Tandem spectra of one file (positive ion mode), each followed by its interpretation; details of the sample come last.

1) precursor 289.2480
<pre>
(81.0700,321) = C6H9+
(95.0855,353) = C7H11+
(107.0858,210) = C8H11+
(133.1010,190) = C10H13+
(159.1168,153)
(161.0597,417)
(177.1270,171)
(226.1806,999) = C13H24NO2+
(271.1334,240)
(271.1696,195)
</pre>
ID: Ion formula probably C15H33N2O3+. Another ion of the same compound would help confirm this. RT = 3.0 min

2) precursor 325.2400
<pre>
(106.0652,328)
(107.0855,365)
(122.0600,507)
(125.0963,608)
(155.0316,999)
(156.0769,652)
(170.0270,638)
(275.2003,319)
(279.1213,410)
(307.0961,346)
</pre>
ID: By mass alone: 107.0855 C8H11+, 106.0652 C7H8N+. RT = 3.0 min

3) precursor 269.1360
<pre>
(67.0546,95) = C5H7+
(81.0702,133) = C6H9+
(93.0700,64) = C7H9+
(95.0856,141) = C7H11+
(107.0858,74) = C8H11+
(109.1013,64) = C8H13+
(121.1014,62) = C9H13+
(155.0682,69) = C6H12NaO3+
(251.2016,71)
(269.1363,999) = precursor
</pre>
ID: Ion formula probably C12H22NaO5+. RT = 3.1 min

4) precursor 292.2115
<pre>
(59.0496,433) = C3H7O+
(69.0338,999) = C4H5O+
(70.0372,134)
(81.0701,167) = C6H9+
(87.0442,444) = C4H7O2+
(101.0599,596) = C5H9O2+
(119.0704,375) = C5H11O3+
(121.1014,156) = C9H13+
(167.1068,339)
(274.2164,174)
</pre>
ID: Likely formula C14H26O5 ([M+NH4]+, ion C14H30NO5+). This scan alone may not settle the call. RT = 3.1 min

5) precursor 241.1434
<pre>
(67.0546,221) = C5H7+
(83.0493,278) = C5H7O+
(109.1013,253) = C8H13+
(111.0441,986) = C6H7O2+
(135.1169,309) = C10H15+
(153.1275,837) = C10H17O+
(163.1118,826) = C11H15O+
(181.1225,999) = C11H17O2+
(191.1068,666) = C12H15O2+
(227.1280,626) = C12H19O4+
</pre>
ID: Likely formula C13H20O4 ([M+H]+, ion C13H21O4+). RT = 3.1 min.
Ranked candidates for C13H20O4 [M+H]+: methyl 7-(3-hydroxy-5-oxocyclopenten-1-yl)heptanoate, COC(=O)CCCCCCC1=CC(O)CC1=O (0.09); methyl 7-(2,5-dioxocyclopentyl)heptanoate, COC(=O)CCCCCCC1C(=O)CCC1=O (0.09); methyl 7-(2-methyl-5-oxo-2H-furan-4-yl)heptanoate, COC(=O)CCCCCCC1=CC(C)OC1=O (0.04); methyl 7-(4-hydroxy-5-oxocyclopenten-1-yl)heptanoate, COC(=O)CCCCCCC1=CCC(O)C1=O (0.04); other (0.74)

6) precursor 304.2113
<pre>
(69.0338,425) = C4H5O+
(81.0700,503) = C6H9+
(95.0856,999) = C7H11+
(101.0596,564) = C5H9O2+
(113.0597,769) = C6H9O2+
(121.1012,555) = C9H13+
(123.1167,536) = C9H15+
(151.1119,618) = C10H15O+
(223.1695,619) = C14H23O2+
(287.1634,455)
</pre>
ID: Likely formula C15H26O5 ([M+NH4]+, ion C15H30NO5+). This scan alone may not settle the call. RT = 3.1 min

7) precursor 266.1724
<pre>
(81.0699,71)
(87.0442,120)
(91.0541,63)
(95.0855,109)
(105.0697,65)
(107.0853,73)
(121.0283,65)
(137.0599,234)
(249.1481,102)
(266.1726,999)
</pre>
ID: By mass alone: 95.0855 C7H11+, 87.0442 C4H7O2+, 81.0699 C6H9+. RT = 3.0 min

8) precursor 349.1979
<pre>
(67.0546,465) = C5H7+
(81.0701,530) = C6H9+
(95.0856,287) = C7H11+
(109.1013,554) = C8H13+
(149.1325,332) = C11H17+
(155.1068,395) = C9H15O2+
(173.1175,999) = C9H17O3+
(195.1383,500) = C12H19O2+
(277.2157,372)
(349.2005,584) = precursor
</pre>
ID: Ion formula probably C18H30NaO5+. RT = 3.1 min

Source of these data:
Source given for the study: environmental samples
Instrument: Q Exactive
Preparation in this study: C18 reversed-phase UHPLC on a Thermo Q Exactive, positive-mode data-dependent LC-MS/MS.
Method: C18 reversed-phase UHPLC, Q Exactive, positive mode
Title: EMP 500 Metabolomics
Keywords: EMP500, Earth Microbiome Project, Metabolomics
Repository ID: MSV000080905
